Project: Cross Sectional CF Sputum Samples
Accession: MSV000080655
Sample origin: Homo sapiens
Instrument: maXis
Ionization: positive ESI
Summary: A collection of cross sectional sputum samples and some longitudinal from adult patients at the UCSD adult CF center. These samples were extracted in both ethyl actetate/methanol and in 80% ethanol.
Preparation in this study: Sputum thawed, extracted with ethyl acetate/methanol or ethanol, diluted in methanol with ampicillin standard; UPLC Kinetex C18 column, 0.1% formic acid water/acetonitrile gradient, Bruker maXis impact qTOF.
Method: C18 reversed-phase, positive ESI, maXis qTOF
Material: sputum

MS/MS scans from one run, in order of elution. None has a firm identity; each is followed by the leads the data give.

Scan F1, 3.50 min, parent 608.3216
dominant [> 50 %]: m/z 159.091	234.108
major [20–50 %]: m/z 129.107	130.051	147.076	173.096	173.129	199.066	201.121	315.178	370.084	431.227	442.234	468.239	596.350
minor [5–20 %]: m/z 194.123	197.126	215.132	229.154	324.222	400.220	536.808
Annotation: Fragments with one fitting formula: 147.076 C5H11N2O3+.

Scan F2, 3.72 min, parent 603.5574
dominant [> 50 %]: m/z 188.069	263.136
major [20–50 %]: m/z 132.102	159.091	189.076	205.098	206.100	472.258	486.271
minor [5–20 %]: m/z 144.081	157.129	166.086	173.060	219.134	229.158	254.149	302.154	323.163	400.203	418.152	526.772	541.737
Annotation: Fragments with one fitting formula: 144.081 C10H10N+, 132.102 C6H14NO2+.

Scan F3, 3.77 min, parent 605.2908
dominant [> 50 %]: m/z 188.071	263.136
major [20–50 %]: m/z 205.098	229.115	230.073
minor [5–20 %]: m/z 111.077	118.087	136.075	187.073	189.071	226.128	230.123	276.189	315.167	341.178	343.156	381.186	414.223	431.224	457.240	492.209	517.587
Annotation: Fragments with one fitting formula: 118.087 C5H12NO2+.

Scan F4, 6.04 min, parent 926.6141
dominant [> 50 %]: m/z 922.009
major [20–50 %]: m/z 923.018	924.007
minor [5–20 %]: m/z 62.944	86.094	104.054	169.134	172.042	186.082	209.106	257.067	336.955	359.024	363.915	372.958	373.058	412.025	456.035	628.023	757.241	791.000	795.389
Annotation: Fragments with one fitting formula: 169.134 C9H17N2O+.

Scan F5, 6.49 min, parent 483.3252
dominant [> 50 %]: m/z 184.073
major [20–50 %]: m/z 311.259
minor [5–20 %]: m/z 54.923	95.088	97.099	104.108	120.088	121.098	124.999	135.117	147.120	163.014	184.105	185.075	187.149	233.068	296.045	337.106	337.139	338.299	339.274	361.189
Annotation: Fragments with one fitting formula: 135.117 C10H15+, 104.108 C5H14NO+. Candidate ion formulas, none certain: C26H47N2O4S+ (61% of fragment height).

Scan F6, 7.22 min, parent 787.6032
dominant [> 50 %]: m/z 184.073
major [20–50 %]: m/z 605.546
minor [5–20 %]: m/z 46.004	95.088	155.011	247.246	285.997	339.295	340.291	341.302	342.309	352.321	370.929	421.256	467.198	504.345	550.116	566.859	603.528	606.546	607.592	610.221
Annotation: Ion formula probably C44H85NO8P+. What was isolated is the M+1 isotope of that ion. Confidence 0.90.

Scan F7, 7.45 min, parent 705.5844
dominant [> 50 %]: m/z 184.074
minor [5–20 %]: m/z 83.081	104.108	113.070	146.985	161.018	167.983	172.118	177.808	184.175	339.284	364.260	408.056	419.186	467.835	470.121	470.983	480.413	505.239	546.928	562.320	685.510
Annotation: A weak lead: SM 34:0;O2, C39H81N2O6P, [M+H]+. A better scan would help confirm this. Confidence 0.69.

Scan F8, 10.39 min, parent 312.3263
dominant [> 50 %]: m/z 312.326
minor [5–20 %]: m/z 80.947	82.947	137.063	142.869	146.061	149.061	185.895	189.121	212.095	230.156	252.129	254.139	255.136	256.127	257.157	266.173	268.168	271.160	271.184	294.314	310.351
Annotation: Ion formula probably C20H42NO+. Some main peaks are unassigned, so the spectrum may be mixed.
